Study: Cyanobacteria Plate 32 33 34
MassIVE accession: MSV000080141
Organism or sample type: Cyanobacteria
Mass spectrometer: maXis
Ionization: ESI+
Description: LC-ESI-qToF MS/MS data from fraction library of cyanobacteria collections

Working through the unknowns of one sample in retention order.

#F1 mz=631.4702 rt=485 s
152.0536:3 166.0671:3 171.1224:2 208.0794:4 233.1768:2 259.2390:3 268.1109:3 279.0989:2 280.1302:2 325.2145:2 327.2290:100[C20H32NaO2+] 327.3469:3 328.2314:34 329.2367:5 345.2381:31[C20H34NaO3+] 346.2435:6 347.2465:5 368.2533:3 631.4639:20[C40H64NaO4+ precursor]
Identity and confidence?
Best ion formula, uncertain: C40H64NaO4+. Confidence 0.72.

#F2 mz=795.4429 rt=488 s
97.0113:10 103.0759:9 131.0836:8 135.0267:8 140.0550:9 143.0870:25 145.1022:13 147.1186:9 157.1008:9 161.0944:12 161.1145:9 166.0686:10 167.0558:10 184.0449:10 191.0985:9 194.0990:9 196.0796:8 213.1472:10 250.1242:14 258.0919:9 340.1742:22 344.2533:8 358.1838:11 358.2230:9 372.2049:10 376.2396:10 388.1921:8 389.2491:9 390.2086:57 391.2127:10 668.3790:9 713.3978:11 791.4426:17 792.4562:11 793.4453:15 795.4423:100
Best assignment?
By mass alone: 157.1008 C12H13+, 103.0759 C5H11O2+.

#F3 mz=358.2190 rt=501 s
97.0112:25[C5H5S+] 99.0270:5[C5H7S+] 105.0667:6 118.0687:7[C5H12NS+] 128.0710:7 129.0662:3 137.0292:5 138.0368:6[C7H8NS+] 145.0868:8 146.1018:5 149.0295:17[C8H7NS+•] 150.0391:5 152.0512:33 153.0562:6 154.0657:6[C11H8N+] 162.0379:7[C9H8NS+] 163.0443:10[C9H9NS+•] 164.0535:14[C9H10NS+] 165.0585:5 177.0660:4 178.0694:78[C10H12NS+] 179.0740:39 180.0675:8 181.0703:4 218.1020:5 219.1026:3 246.1226:6 258.1316:8[C16H20NS+] 324.1760:6[C21H26NS+] 326.1938:29[C21H28NS+] 327.1925:8 358.2191:100[C22H32NOS+ precursor]
What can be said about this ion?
Best ion formula, uncertain: C22H32NOS+. Confidence 0.56.
Chance of each structure for C22H31NOS [M+H]+: C=CCC(CCC=CC=CCCC=Cc1csc(C2CC2C)n1)OC (in silico), p=12%; something else, p=88%

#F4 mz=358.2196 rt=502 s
97.0106:21[C5H5S+] 99.0226:4 105.0691:4[C8H9+] 118.0621:3 119.0714:3 126.0359:3 138.0379:2 139.0449:2 143.0674:3 145.0896:2 146.0963:6[C10H12N+] 147.0946:2 149.0313:6 150.0376:4[C8H8NS+] 151.0431:3 152.0520:10 153.0589:8 154.0666:3 162.0365:4[C9H8NS+] 163.0436:7 164.0532:25[C9H10NS+] 165.0538:2 166.0683:2 173.1300:3 178.0680:67[C10H12NS+] 179.0741:20 180.0696:3 204.0801:2 218.1028:2 244.1129:2 258.1270:3 324.1809:8 326.1927:26[C21H28NS+] 327.1943:7 328.2003:3 358.2195:100[C22H32NOS+ precursor]
Which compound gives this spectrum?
Best ion formula, uncertain: C22H32NOS+. Confidence 0.56.
Chance of each structure for C22H31NOS [M+H]+: C=CCC(CCC=CC=CCCC=Cc1csc(C2CC2C)n1)OC (in silico), p=12%; something else, p=88%

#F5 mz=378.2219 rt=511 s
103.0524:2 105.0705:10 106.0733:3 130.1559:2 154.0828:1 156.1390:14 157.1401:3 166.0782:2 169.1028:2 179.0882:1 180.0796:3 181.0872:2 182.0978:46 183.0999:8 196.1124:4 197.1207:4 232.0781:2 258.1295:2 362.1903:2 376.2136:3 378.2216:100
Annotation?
Composition C28H28N+; not identified further. A better scan would help confirm this.

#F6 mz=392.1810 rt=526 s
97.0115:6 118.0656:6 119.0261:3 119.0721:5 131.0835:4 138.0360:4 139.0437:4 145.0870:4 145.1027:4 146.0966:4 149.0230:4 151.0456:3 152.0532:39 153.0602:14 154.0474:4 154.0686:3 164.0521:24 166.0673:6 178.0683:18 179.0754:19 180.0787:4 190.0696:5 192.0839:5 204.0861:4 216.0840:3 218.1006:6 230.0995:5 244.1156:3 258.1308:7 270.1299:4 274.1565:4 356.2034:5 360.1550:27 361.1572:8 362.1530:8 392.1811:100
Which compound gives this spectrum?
Precursor loses CH4O to 360.1550, HCl to 356.2034. By mass alone: 146.0966 C10H12N+, 118.0656 C8H8N+. Tentative formulas, best first: C22H31ClNOS+ 0.11.

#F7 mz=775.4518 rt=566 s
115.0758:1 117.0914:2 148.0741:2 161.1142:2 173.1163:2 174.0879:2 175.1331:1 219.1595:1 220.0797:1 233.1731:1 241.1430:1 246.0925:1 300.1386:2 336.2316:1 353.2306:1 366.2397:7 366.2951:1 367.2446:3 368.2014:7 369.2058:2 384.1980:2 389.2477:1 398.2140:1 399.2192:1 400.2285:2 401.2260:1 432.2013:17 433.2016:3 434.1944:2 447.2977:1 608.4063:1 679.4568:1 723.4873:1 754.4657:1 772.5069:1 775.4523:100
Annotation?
By mass alone: 117.0914 C6H13O2+, 115.0758 C6H11O2+.

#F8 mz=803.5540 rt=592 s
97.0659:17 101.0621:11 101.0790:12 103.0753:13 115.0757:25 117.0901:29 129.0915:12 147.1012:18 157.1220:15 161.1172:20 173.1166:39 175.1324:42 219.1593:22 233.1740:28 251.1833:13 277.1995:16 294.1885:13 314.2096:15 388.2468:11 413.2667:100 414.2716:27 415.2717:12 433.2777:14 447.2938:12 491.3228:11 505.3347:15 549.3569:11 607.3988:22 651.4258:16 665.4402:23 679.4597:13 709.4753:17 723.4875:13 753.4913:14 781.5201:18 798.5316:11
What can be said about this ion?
By mass alone: 129.0915 C7H13O2+, 115.0757 C6H11O2+.

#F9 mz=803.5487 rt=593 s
113.0600:7[C6H9O2+] 115.0770:8 117.0906:23[C6H13O2+] 143.1074:7[C8H15O2+] 147.1021:11[C7H15O3+] 157.1001:7[C12H13+] 157.1222:8[C9H17O2+] 159.1372:8[C9H19O2+] 161.1151:13 173.1169:21[C9H17O3+] 175.1307:21 187.1311:7 213.1476:9[C12H21O3+] 219.1615:14 233.1748:18[C12H25O4+] 291.2186:10 295.2023:8[C19H28NaO+] 413.2649:100[C24H38NaO4+] 414.2672:36 415.2704:9 447.2928:10 505.3380:10 533.3818:7 549.3577:11 563.3807:14 592.9324:7 607.4041:16 608.4036:12 621.4143:8 651.4229:11 665.4420:9 709.4723:8 721.4686:9 723.4728:8 767.5041:10 781.5226:10
Identity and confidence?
Best ion formula, uncertain: C48H76NaO8+. A better scan would help confirm this. Confidence 0.67.

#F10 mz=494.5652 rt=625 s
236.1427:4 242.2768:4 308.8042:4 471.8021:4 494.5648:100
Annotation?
Best ion formula, uncertain: C34H72N+. A better scan would help confirm this.

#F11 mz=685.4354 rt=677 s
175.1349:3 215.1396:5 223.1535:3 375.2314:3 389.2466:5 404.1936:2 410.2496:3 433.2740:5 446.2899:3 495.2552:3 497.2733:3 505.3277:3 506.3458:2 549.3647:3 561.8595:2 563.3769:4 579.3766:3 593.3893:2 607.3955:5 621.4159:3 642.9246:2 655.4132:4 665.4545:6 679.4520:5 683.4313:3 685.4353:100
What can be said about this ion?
Best ion formula, uncertain: C42H63NaO4P+. Another ion of the same compound would help confirm this.

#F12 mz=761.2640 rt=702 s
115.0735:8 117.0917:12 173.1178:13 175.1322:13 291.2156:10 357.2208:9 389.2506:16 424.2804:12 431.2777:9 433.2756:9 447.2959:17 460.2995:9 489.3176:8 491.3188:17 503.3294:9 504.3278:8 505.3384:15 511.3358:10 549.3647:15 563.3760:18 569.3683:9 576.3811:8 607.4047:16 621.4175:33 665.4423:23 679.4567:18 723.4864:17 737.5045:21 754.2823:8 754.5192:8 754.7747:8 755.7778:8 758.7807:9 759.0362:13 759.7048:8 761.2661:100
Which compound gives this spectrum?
By mass alone: 173.1178 C9H17O3+, 117.0917 C6H13O2+.
